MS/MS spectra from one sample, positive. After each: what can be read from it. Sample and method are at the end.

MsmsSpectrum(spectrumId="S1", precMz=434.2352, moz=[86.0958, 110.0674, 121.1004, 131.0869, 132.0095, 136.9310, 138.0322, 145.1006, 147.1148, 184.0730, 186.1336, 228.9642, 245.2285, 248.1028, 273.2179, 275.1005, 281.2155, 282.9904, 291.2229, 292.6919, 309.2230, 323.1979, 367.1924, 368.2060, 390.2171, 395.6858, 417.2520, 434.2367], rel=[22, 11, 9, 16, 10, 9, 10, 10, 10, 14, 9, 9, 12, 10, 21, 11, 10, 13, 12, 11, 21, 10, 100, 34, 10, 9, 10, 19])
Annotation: By mass alone: 145.1006 C11H13+, 121.1004 C9H13+, 86.0958 C5H12N+. Observed at 8.9 min.

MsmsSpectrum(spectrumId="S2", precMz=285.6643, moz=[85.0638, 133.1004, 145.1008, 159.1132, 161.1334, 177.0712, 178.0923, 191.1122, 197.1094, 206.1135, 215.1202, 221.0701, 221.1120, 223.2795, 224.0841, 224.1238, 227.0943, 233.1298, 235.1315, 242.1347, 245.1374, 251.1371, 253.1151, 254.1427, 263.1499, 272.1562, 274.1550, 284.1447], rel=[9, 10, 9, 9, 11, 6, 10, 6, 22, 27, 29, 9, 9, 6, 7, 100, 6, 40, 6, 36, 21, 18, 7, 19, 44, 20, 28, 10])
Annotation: Unassigned. Observed at 6.5 min.

MsmsSpectrum(spectrumId="S3", precMz=590.3220, moz=[86.0964, 104.1059, 105.1093, 146.9805, 184.0726, 367.1936, 385.2724, 407.2523, 487.2192, 503.1859, 504.1941, 521.1937, 531.2487, 532.2496, 533.2531, 550.3264, 568.3380, 569.3414, 587.3142, 587.8167, 588.3198, 590.3217], rel=[3, 35, 2, 7, 5, 5, 3, 2, 2, 5, 2, 2, 60, 19, 3, 3, 3, 2, 17, 8, 2, 100], annotation=["C5H12N+", "C5H14NO+", "", "C2H5NaO4P+", "", "", "", "", "", "", "", "", "C27H41NaO7P+ (loss of C3H9N)", "", "", "", "", "", "", "", "", "C30H50NNaO7P+ precursor"])
Annotation: Likely the lipid LPC 22:6 (C30H50NO7P, [M+Na]+). Observed at 8.2 min.

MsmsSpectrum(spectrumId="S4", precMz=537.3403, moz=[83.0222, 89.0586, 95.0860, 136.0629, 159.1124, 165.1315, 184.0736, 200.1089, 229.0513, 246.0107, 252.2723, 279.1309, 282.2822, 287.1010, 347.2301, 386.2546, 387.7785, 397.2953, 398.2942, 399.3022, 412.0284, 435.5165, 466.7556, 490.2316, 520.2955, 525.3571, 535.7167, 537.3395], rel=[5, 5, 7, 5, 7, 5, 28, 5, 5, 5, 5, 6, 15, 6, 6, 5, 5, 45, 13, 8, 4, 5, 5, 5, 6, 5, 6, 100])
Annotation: By mass alone: 95.0860 C7H11+, 89.0586 C4H9O2+. Observed at 8.7 min.

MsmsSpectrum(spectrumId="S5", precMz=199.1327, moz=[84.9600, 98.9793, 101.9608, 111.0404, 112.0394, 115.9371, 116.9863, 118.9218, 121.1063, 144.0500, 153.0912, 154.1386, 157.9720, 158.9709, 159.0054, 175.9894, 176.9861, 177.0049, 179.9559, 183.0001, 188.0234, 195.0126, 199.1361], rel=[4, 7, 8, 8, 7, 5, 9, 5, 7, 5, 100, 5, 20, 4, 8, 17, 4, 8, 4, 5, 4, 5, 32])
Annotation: Losses from the precursor: C2H6O to 153.0912. Formula candidates: C11H19O3+, score 0.09. Observed at 6.9 min.

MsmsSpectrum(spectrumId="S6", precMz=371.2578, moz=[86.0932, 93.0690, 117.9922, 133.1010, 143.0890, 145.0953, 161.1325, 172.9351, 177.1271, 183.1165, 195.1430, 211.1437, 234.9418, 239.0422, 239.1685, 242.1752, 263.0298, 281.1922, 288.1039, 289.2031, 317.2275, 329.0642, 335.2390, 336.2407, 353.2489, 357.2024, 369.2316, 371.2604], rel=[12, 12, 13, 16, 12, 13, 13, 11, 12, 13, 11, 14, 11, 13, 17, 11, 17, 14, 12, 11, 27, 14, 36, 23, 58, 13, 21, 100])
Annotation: Losses from the precursor: 3 H2O to 317.2275. By mass alone: 161.1325 C12H17+, 133.1010 C10H13+, 93.0690 C7H9+. Observed at 6.4 min.

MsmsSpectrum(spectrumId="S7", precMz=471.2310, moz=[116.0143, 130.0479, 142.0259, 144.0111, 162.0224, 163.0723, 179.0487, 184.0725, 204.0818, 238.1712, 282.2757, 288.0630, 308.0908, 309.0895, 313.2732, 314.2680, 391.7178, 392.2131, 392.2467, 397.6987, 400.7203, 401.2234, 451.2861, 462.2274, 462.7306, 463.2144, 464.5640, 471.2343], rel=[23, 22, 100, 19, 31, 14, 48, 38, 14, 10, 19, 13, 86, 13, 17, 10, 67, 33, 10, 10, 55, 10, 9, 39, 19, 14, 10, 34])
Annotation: No confident match or formula. Observed at 7.9 min.

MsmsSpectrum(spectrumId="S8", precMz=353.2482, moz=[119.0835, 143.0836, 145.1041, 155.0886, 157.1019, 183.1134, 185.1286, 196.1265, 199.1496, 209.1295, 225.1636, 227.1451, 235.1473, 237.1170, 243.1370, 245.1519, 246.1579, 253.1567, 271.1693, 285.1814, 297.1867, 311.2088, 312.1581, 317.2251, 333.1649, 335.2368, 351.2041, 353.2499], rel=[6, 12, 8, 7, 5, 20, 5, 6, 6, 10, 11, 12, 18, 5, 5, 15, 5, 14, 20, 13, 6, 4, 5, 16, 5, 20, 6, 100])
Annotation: Losses from the precursor: H2O to 335.2368, 2 H2O to 317.2251, C4H8 to 297.1867. Observed at 6.4 min.

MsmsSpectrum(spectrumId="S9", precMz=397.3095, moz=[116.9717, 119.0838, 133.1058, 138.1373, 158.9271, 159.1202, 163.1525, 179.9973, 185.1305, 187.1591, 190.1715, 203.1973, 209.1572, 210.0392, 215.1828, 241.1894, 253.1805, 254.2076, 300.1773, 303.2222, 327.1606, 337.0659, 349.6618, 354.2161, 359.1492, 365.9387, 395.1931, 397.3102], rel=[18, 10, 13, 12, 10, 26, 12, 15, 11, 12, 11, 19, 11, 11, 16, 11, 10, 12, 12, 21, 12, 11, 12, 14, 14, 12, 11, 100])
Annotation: Best ion formula, uncertain: C27H41O2+. Much of the strong signal is not assigned to this ion. Observed at 7.1 min.

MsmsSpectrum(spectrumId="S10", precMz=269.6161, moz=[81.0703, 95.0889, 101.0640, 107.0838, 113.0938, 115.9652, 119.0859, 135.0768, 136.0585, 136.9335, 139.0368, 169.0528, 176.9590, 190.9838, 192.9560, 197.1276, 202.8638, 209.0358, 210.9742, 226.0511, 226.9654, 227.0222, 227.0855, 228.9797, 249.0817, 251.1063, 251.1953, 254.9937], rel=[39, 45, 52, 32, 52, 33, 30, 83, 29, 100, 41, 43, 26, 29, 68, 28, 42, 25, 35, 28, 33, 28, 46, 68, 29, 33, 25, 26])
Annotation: No annotation. Observed at 7.8 min.

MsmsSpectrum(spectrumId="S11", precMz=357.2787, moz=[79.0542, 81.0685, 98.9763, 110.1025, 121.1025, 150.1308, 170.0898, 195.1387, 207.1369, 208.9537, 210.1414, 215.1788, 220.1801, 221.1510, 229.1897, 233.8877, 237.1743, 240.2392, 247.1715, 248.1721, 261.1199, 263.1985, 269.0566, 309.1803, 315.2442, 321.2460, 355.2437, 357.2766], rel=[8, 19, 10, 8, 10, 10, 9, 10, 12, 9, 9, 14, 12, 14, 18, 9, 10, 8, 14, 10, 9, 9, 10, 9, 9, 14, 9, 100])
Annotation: Best ion formula, uncertain: C24H37O2+. Observed at 7.8 min.

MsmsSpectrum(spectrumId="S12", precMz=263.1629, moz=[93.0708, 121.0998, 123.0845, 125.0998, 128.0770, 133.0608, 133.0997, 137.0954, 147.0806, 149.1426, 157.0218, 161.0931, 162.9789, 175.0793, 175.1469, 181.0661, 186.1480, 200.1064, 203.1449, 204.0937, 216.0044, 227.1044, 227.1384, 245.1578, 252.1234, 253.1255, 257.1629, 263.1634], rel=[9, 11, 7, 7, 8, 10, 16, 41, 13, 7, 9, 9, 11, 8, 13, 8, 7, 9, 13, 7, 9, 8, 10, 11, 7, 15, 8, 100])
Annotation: Best ion formula, uncertain: C16H23O3+. Observed at 6.3 min.

MsmsSpectrum(spectrumId="S13", precMz=547.3300, moz=[119.0853, 184.0800, 185.1341, 211.1511, 227.1817, 253.2028, 267.2092, 269.2269, 377.2796, 377.3227, 395.3349, 413.3425, 414.3400, 431.3519, 435.2383, 436.2625, 452.2330, 453.1850, 475.2903, 476.3329, 489.2892, 493.3001, 507.2976, 508.2717, 509.3189, 511.3082, 512.3054, 544.3315], rel=[9, 8, 9, 16, 12, 10, 9, 10, 8, 20, 30, 55, 12, 32, 13, 10, 10, 9, 21, 10, 18, 46, 69, 12, 12, 100, 17, 8], annotation=["C9H11+", "", "C11H21S+", "C13H23S+", "C14H27S+", "", "C20H27+", "C20H29+", "", "", "C25H47OS+ (loss of C3H4O7)", "C25H49O2S+ (loss of C3H2O6)", "", "C25H51O3S+ (loss of C3O5)", "C21H39O7S+ (loss of C7H12O)", "C25H40O4S+•", "", "", "", "", "C25H45O7S+ (loss of C3H6O)", "", "C25H47O8S+ (loss of C3H4)", "", "", "C28H47O6S+ (loss of 2 H2O)", "", ""])
Annotation: Best ion formula, uncertain: C28H51O8S+. Observed at 7.0 min.

MsmsSpectrum(spectrumId="S14", precMz=856.5781, moz=[86.0957, 146.9814, 169.1036, 184.0721, 266.1363, 550.3248, 551.3357, 632.4189, 651.4839, 651.5425, 652.5525, 673.5091, 673.7739, 674.5212, 701.4745, 728.4405, 797.5059, 798.5189, 799.4581, 818.5334, 819.5318, 820.5541, 836.5486, 837.5436, 853.5621, 854.0822, 854.5515, 856.5779], rel=[12, 13, 4, 90, 3, 3, 4, 4, 5, 13, 5, 25, 3, 19, 3, 4, 28, 11, 4, 4, 3, 3, 5, 5, 6, 5, 8, 100], annotation=["C5H12N+", "", "", "C5H15NO4P+", "", "", "", "", "", "C40H76O4P+", "", "", "", "", "", "", "C47H74O8P+ (loss of C3H9N)", "C47H75O8P+•", "", "", "", "", "", "", "", "", "", "C50H83NO8P+ precursor"])
Annotation: Tentatively the lipid PC 42:9 (C50H82NO8P, [M+H]+). This scan alone may not settle the call. Observed at 9.6 min.

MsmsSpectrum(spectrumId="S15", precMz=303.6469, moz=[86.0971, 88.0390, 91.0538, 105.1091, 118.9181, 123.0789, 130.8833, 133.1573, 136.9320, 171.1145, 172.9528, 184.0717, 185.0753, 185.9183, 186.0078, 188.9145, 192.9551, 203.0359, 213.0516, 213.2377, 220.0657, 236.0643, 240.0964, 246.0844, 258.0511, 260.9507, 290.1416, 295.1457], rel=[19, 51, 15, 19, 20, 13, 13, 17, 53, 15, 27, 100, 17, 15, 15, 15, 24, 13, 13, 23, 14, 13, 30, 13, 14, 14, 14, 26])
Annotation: By mass alone: 91.0538 C7H7+, 88.0390 C3H6NO2+, 86.0971 C5H12N+. Commonly read as 91.0538 (benzyl or tropylium), though other structures fit. Observed at 8.3 min.

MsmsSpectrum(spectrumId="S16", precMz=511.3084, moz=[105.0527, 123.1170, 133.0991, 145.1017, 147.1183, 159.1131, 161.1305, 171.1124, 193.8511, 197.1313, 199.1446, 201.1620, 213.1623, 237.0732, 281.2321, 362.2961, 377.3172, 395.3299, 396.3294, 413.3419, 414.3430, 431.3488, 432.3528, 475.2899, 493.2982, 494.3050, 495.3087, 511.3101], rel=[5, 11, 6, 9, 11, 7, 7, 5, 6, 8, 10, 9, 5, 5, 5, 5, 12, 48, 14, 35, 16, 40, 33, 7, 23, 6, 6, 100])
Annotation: Losses from the precursor: H2O to 493.2982, SO3 to 431.3488. By mass alone: 145.1017 C11H13+, 123.1170 C9H15+. Observed at 7.0 min.

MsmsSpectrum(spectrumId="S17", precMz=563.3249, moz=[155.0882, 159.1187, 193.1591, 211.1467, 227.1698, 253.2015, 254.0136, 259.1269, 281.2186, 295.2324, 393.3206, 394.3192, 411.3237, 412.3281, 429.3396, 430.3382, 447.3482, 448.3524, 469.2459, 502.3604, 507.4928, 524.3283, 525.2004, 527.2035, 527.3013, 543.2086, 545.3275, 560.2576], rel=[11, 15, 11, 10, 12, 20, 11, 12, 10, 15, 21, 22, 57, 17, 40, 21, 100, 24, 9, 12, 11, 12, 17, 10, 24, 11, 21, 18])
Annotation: Ion formula C28H51O9S+; adduct and structure open. Much of the strong signal is not assigned to this ion. Observed at 6.2 min.

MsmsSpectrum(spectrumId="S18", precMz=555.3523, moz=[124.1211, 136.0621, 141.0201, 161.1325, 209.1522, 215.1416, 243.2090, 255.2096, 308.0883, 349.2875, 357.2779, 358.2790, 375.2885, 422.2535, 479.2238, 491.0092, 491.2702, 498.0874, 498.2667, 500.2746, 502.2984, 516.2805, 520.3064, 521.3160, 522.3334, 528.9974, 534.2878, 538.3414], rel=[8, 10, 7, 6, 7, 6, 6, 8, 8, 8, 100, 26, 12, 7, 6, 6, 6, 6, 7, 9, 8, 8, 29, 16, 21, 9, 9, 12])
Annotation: Best ion formula, uncertain: C30H51O9+. Observed at 6.2 min.

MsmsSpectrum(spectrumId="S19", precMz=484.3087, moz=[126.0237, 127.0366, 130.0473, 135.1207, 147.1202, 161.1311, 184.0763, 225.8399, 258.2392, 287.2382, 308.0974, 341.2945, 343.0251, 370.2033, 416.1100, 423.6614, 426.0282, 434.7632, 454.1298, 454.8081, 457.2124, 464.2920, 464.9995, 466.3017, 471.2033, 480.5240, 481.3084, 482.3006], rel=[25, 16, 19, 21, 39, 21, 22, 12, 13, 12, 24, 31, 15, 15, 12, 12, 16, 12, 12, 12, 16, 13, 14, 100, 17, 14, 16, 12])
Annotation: Ion formula C26H46NO5S+; adduct and structure open. Much of the strong signal is not assigned to this ion. Observed at 7.3 min.

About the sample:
Source: Mus musculus
MS platform: maXis
Health: autism spectrum disorder model
Study: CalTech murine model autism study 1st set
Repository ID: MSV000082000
